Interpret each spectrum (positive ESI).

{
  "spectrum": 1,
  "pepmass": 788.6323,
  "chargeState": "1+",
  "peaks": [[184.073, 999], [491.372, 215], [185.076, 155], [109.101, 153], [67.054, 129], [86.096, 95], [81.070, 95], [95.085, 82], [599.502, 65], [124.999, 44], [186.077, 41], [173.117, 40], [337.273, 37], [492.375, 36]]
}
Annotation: Fragments with one fitting formula: 109.101 C8H13+, 95.085 C7H11+, 86.096 C5H12N+, 81.070 C6H9+, 67.054 C5H7+. Elutes at 574 s.

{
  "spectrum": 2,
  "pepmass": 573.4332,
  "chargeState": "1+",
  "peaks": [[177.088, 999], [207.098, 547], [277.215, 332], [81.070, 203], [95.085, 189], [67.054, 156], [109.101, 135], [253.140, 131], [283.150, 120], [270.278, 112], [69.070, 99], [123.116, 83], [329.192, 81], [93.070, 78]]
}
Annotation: Fragments with one fitting formula: 109.101 C8H13+, 95.085 C7H11+, 81.070 C6H9+, 69.070 C5H9+, 67.054 C5H7+. Elutes at 574 s.

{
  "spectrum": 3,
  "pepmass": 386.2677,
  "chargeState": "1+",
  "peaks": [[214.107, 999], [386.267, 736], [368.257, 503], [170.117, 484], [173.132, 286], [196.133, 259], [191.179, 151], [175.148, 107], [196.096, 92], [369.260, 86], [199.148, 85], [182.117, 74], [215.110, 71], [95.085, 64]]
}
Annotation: Neutral losses: H2O to 368.257. Assigned ions: 368.257 C24H34NO2+, 173.132 C13H17+, 170.117 C9H16NO2+. Ion C24H36NO3+, likely [M+H]+ of C24H35NO3; structure open. Elutes at 575 s.

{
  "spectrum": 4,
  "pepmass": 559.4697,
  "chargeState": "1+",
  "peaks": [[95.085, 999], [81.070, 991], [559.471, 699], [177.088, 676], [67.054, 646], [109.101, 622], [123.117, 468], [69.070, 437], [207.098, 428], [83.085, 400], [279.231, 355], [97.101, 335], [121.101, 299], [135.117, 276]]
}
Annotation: Fragments: 95.085 C7H11+, 81.070 C6H9+, 67.054 C5H7+. Ion formula probably C36H63O4+. Elutes at 574 s.

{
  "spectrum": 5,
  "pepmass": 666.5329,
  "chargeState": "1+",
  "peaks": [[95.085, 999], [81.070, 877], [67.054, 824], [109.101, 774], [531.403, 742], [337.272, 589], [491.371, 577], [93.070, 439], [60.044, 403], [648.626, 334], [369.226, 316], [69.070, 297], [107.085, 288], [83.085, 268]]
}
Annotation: Fragments with one fitting formula: 109.101 C8H13+, 95.085 C7H11+, 93.070 C7H9+, 81.070 C6H9+, 67.054 C5H7+. Elutes at 573 s.

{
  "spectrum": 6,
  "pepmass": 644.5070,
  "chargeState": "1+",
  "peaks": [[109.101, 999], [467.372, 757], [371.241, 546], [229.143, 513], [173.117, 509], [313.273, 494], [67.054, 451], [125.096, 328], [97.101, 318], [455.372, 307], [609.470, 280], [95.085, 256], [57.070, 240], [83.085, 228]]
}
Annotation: Neutral losses: H2O + NH3 to 609.470. Fragment formulas: 467.372 C28H51O5+, 371.241 C20H35O6+, 229.143 C12H21O4+, 109.101 C8H13+. Ion formula probably C36H70NO8+. Elutes at 576 s.

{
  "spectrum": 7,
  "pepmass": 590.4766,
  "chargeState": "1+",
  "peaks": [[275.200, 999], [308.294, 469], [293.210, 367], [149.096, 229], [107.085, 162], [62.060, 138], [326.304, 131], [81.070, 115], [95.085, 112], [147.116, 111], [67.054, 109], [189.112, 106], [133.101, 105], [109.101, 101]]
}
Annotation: Ion formula probably C36H64NO5+. This scan alone may not settle the call. Elutes at 576 s.

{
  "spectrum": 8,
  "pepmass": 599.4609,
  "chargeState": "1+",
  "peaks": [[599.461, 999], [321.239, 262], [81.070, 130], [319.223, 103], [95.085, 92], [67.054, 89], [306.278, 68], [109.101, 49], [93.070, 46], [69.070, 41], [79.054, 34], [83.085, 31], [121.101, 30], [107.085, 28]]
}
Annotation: Ion formula probably C36H64NaO5+. Elutes at 574 s.

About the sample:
Source: Alternaria
Instrument: Q Exactive
Time: 3 weeks
Method: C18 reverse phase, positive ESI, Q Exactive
Extract: ethyl acetate
Material: fungal culture extract
Dataset: Chemical and Genetic Fungal Diversity
Tags: LCMS, ALTERNARIA
Repository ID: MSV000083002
